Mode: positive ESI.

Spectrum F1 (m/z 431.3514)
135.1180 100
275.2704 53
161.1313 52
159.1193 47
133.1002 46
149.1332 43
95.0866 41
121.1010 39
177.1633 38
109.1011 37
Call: Composition C28H47O3+; not identified further. This scan alone may not settle the call. RT = 7.5 min

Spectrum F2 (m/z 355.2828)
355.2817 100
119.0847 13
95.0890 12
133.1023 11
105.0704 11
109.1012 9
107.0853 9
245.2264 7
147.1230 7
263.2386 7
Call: Fragments with one fitting formula: 119.0847 C9H11+, 109.1012 C8H13+, 107.0853 C8H11+, 105.0704 C8H9+. RT = 6.9 min

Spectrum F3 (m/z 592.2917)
532.2701 100 C33H34N5O2+ (C2H4O2 lost)
533.2721 39
592.2928 26 C35H38N5O4+ (precursor)
560.2637 11 C34H34N5O3+ (CH4O lost)
534.2757 5
409.3444 5
461.2333 5 C30H29N4O+
473.2288 5
561.2691 4
Call: Ion C35H38N5O4+, likely [M+H]+ of C35H37N5O4; structure open. Likely class: Tetrapyrroles and derivatives. Confidence 0.73. RT = 7.2 min

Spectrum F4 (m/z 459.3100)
149.1322 100 C11H17+
315.2309 80 C21H31O2+
191.1062 48 C12H15O2+
219.2105 45 C16H27+
245.1540 31 C16H21O2+
107.0855 23 C8H11+
135.1159 19 C10H15+
163.1479 19 C12H19+
147.1164 18 C11H15+
316.2339 17
Call: Ion C28H43O5+, likely [M+H]+ of C28H42O5; structure open. Confidence 0.85. RT = 7.3 min.
Chance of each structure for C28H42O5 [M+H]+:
  Chaxine B, CC(C)C(C)C=CC(C)C1CCC2C(=CC(=O)OC3(C)CCC(O)CC3=O)C(=O)CCC21C, p=19%
  none of these, p=81%

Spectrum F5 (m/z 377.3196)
157.1012 100 C12H13+
377.3196 49 C28H41+ (precursor)
159.1168 48 C12H15+
149.1320 14 C11H17+
158.1041 12
171.1162 10 C13H15+
252.1875 10
253.1933 9
211.1478 9 C16H19+
251.1784 9 C19H23+
Call: Ion formula probably C28H41+. Confidence 0.75. RT = 7.2 min

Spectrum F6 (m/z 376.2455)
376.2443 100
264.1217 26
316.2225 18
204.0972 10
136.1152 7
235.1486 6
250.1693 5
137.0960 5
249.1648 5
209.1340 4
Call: Ion formula probably C20H35NNaO4+. This scan alone may not settle the call. RT = 6.8 min

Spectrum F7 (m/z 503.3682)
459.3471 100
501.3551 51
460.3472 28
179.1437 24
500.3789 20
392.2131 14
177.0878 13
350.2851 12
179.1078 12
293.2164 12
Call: Unknown. RT = 7.0 min

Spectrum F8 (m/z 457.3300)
135.0438 100 C8H7O2+
147.1172 69 C11H15+
135.1167 50 C10H15+
161.1312 45
109.0644 43 C7H9O+
149.1317 42 C11H17+
153.0547 37 C8H9O3+
163.1469 33
109.1006 31 C8H13+
175.1467 30
Call: Composition C29H45O4+; not identified further. This scan alone may not settle the call. Confidence 0.96. RT = 7.1 min

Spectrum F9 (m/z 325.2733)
111.0435 100 C6H7O2+
121.1007 67 C9H13+
107.0861 34 C8H11+
177.1269 32 C12H17O+
109.1004 32 C8H13+
131.0877 30
149.1306 27
135.1165 27 C10H15+
95.0860 25 C7H11+
159.1176 25 C12H15+
Call: Ion formula probably C20H37O3+. Confidence 0.82. RT = 7.5 min

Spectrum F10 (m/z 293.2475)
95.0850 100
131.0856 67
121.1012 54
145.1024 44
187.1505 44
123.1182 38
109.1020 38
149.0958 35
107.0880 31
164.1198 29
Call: Composition C19H33O2+; not identified further. RT = 6.9 min

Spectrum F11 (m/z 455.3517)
455.3514 100 C30H47O3+ (precursor)
421.3462 34
437.3404 19 C30H45O2+ (H2O lost)
439.3569 15
175.1479 11 C13H19+
193.1579 11 C13H21O+
422.3512 6
403.3347 5
438.3441 5
187.1473 5 C14H19+
Call: Composition C30H47O3+; not identified further. Confidence 0.99. RT = 7.4 min

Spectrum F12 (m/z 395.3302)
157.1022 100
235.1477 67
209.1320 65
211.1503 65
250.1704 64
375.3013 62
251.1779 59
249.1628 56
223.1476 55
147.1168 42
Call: Ion formula probably C28H43O+. This ion alone may not settle the call. RT = 7.2 min

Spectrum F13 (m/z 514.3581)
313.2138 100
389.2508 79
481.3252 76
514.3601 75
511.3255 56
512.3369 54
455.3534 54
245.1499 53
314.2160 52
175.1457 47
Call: Unassigned. RT = 7.0 min

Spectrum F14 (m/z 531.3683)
127.1115 100 C8H15O+
237.1632 65 C18H21+
405.3155 51 C29H41O+
185.1314 47 C14H17+
121.1001 41 C9H13+
253.1964 40
278.1992 37
183.1189 32
238.1694 28
135.1170 27 C10H15+
Call: Ion formula probably C32H51O6+. This scan alone may not settle the call. Confidence 0.82. RT = 7.0 min

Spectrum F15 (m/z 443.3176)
175.1120 100 C12H15O+
135.1169 88 C10H15+
145.1020 81
173.0947 81
147.1182 66
315.2312 64 C21H31O2+
157.1005 63 C12H13+
107.0856 55 C8H11+
161.0973 52
131.0867 47
Call: Ion formula probably C28H43O4+. This scan alone may not settle the call. Confidence 0.80. RT = 6.9 min

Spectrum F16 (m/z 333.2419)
149.1324 100 C11H17+
107.0854 38 C8H11+
147.1174 31 C11H15+
121.1008 28 C9H13+
145.1002 24
191.1040 19
199.1444 13
245.1553 13
185.1302 12
171.1148 11
Call: Ion C21H33O3+, likely [M+H]+ of C21H32O3; structure open. This scan alone may not settle the call. Confidence 0.77. RT = 7.0 min.
Chance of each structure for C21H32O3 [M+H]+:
  Demethylincisterol A3, CC(C)C(C)C=CC(C)C1CCC2C3=CC(=O)OC3(O)CCC21C, p=22%
  Camphosterol A, CC(C=CC(C)C1CCC2C3=CC(=O)OC3CCC21C)C(C)CO, p=4%
  none of these, p=74%

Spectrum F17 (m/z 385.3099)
121.1022 100
135.1157 69 C10H15+
147.1185 62
203.1791 53 C15H23+
133.1010 46
149.1346 37
189.1634 34 C14H21+
105.0702 34 C8H9+
175.1472 33 C13H19+
119.0860 30 C9H11+
Call: Composition C26H41O2+; not identified further. This scan alone may not settle the call. Confidence 0.95. RT = 7.5 min

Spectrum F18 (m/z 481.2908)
481.2938 100 C28H42NaO5+ (precursor)
355.2238 47 C21H32NaO3+
479.2745 23
356.2284 21
161.1328 20 C12H17+
371.2209 18 C23H31O4+
479.3494 15
149.1314 13 C11H17+
479.3202 12
141.0903 12 C8H13O2+
Call: Ion C28H42NaO5+, likely [M+Na]+ of C28H42O5; structure open. Likely class: Prenol lipids. This scan alone may not settle the call. Confidence 0.75. RT = 7.1 min.
Chance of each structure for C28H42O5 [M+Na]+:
  Chaxine B, CC(C)C(C)C=CC(C)C1CCC2C(=CC(=O)OC3(C)CCC(O)CC3=O)C(=O)CCC21C, p=29%
  CC(C)C(C)C=CC(C)C1CCC2C(=CC(=O)OC3CCC(C)(O)C(=O)C3)C(=O)CCC21C, p=4%
  none of these, p=67%

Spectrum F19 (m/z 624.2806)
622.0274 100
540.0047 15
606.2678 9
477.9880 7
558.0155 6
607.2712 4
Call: Ion formula probably C35H38N5O6+. This ion alone may not settle the call. Much of the strong signal is not assigned to this ion. RT = 7.0 min

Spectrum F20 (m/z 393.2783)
145.1009 100
105.0707 76 C8H9+
133.1016 75
157.1008 74 C12H13+
159.1164 69 C12H15+
131.0860 59 C10H11+
119.0859 59 C9H11+
143.0842 46
195.1172 40 C15H15+
197.1315 38 C15H17+
Call: Ion formula probably C27H37O2+. This ion alone may not settle the call. Confidence 0.57. RT = 6.9 min

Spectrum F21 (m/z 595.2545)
595.2543 100 C34H35N4O6+ (precursor)
535.2322 33 C32H31N4O4+ (C2H4O2 lost)
536.2365 11
567.2601 8 C33H35N4O5+ (CO lost)
507.2373 5 C31H31N4O3+ (C3H4O3 lost)
462.2062 3 C31H28NO3+
568.2667 3
553.3497 2
537.2374 2
463.2079 2
Call: Ion C34H35N4O6+, likely [M+H]+ of C34H34N4O6; structure open. This scan alone may not settle the call. Confidence 0.76. RT = 7.0 min

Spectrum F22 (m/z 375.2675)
145.1013 100
105.0690 91 C8H9+
157.1003 86 C12H13+
119.0864 70 C9H11+
173.1315 61 C13H17+
131.0863 60 C10H11+
143.0859 59 C11H11+
133.1030 55
159.1160 50 C12H15+
121.1014 49 C9H13+
Call: Ion formula probably C27H35O+. This scan alone may not settle the call. Confidence 0.70. RT = 7.0 min.
Chance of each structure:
  3-hydroxy-10'-apo-alpha-carotenal, CC(C=CC=O)=CC=CC=C(C)C=CC=C(C)C=CC1C(C)=CC(O)CC1(C)C as [M+H-H2O]+, p=8%
  CC(C=CC=O)=CC=CC=C(C)C=CC=C(C)C=CC1C(C)=CC=CC1(C)C as [M+H]+ (in silico), p=5%
  none of these, p=87%

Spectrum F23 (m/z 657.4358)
267.1226 100 C14H19O5+
323.1849 89 C18H27O5+
415.1758 24 C23H27O7+
324.1887 19
163.1114 18 C11H15O+
471.2392 17 C27H35O7+
268.1261 16
527.2997 16 C31H43O7+
219.1737 15 C15H23O+
433.1868 8 C23H29O8+
Call: Tentatively CC(C)(C)c1cc(CCC(=O)OCC(CO)(CO)COC(=O)CCc2cc(C(C)(C)C)c(O)c(C(C)(C)C)c2)cc(C(C)(C)C)c1O (C39H60O8, [M+H]+). Likely class: Benzene and substituted derivatives. Confidence 0.65. RT = 7.5 min.
Chance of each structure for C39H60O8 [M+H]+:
  CC(C)(C)c1cc(CCC(=O)OCC(CO)(CO)COC(=O)CCc2cc(C(C)(C)C)c(O)c(C(C)(C)C)c2)cc(C(C)(C)C)c1O, p=65%
  CC(C)(C)c1cc(CCC(=O)OCC(C)(COC(=O)CCc2cc(C(C)(C)C)c(O)c(C(C)(C)C)c2)C(O)O)cc(C(C)(C)C)c1O, p=7%
  none of these, p=28%

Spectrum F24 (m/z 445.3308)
189.0913 100 C12H13O2+
133.1012 50
409.3076 48 C28H41O2+ (2 H2O lost)
145.1013 39
353.2843 34 C25H37O+ (C3H8O3 lost)
159.1173 34 C12H15+
285.1827 33
191.1057 31 C12H15O2+
149.1316 31 C11H17+
147.1168 30 C11H15+
Call: Ion C28H45O4+, likely [M+H]+ of C28H44O4; structure open. Confidence 0.81. RT = 7.5 min

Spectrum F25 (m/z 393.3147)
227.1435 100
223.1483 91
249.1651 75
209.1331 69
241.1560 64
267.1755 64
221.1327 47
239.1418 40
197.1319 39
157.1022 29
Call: Ion formula probably C28H41O+. RT = 7.6 min

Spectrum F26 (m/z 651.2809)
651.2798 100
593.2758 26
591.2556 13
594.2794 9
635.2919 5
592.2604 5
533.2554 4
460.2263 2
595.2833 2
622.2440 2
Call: Ion formula probably C37H39N4O7+. This scan alone may not settle the call. RT = 7.6 min

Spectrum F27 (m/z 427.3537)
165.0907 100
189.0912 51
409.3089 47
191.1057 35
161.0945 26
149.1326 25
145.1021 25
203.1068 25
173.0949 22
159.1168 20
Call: Fragments with one fitting formula: 159.1168 C12H15+, 149.1326 C11H17+. RT = 7.6 min

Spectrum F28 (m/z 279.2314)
95.0862 100 C7H11+
109.1012 55 C8H13+
123.1167 24 C9H15+
135.1158 22 C10H15+
107.0853 20 C8H11+
133.0998 16
131.0847 16 C10H11+
121.1002 15 C9H13+
145.0994 14
149.1321 12 C11H17+
Call: Tentatively the lipid FA 18:3 (C18H30O2, [M+H]+). Confidence 0.53. RT = 7.1 min

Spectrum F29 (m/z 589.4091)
409.3459 100 C29H45O+
532.2693 44
410.3492 36
533.2730 7
560.2648 6
411.3524 6
427.3575 4 C29H47O2+
Call: Ion formula probably C35H57O7+. Confidence 0.72. RT = 7.2 min

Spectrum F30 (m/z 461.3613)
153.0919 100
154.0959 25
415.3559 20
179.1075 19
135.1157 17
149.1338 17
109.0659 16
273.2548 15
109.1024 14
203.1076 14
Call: Ion formula probably C29H49O4+. RT = 7.2 min

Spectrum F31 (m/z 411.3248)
173.0957 100 C12H13O+
191.1063 91 C12H15O2+
147.1167 39 C11H15+
187.1476 39 C14H19+
119.0865 27
174.0999 25
159.1193 24
135.1174 23 C10H15+
241.1587 23 C17H21O+
145.1002 22
Call: Tentatively Ergosterol peroxide, CC(C)C(C)C=CC(C)C1CCC2C1(C)CCC1C23C=CC2(CC(O)CCC12C)OO3 (C28H44O3, [M+H-H2O]+). Likely class: Steroids and steroid derivatives. Confidence 0.61. RT = 7.5 min.
Chance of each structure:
  Ergosterol peroxide, CC(C)C(C)C=CC(C)C1CCC2C1(C)CCC1C23C=CC2(CC(O)CCC12C)OO3 as [M+H-H2O]+, p=61%
  CC(C)C(C)C=CC(C)C1CCC2C3=C(CCC21C)C1(C)CCC(O)CC1=CC3=O as [M+H]+, p=5%
  (6alpha,22E)-6-Hydroxy-4,7,22-ergostatrien-3-one, CC(C)C(C)C=CC(C)C1CCC2C3=CC(O)C4=CC(=O)CCC4(C)C3CCC21C as [M+H]+, p=4%
  none of these, p=30%

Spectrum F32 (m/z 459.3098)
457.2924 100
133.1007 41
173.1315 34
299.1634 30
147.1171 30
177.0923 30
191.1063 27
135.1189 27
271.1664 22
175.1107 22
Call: Ion formula probably C28H43O5+. RT = 6.9 min

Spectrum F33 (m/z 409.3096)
363.2679 100 C26H35O+ (C2H6O lost)
173.0960 49 C12H13O+
391.2982 30 C28H39O+ (H2O lost)
145.1020 23
364.2731 23
191.1068 21 C12H15O2+
267.1729 21 C19H23O+
237.1627 14 C18H21+
143.0850 14 C11H11+
199.1128 13
Call: Composition C28H41O2+; not identified further. This scan alone may not settle the call. Confidence 0.91. RT = 7.1 min

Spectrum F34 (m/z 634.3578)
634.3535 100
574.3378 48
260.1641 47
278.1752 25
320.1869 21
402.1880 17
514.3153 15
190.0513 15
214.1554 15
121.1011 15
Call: Neutral losses: C2H4O2 to 574.3378. Fragments with one fitting formula: 121.1011 C9H13+. RT = 7.0 min

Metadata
Organism or sample type: Atta texana
Instrument: maXis
Study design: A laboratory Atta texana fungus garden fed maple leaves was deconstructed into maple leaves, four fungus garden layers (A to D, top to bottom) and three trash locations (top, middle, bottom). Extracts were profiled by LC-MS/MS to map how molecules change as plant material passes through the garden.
Sample: extract: dichloromethane-methanol (2:1); method: C18 reversed phase LC, maXis Q-TOF, ESI positive; setting: fungus garden layer A; material: fungus garden
Study: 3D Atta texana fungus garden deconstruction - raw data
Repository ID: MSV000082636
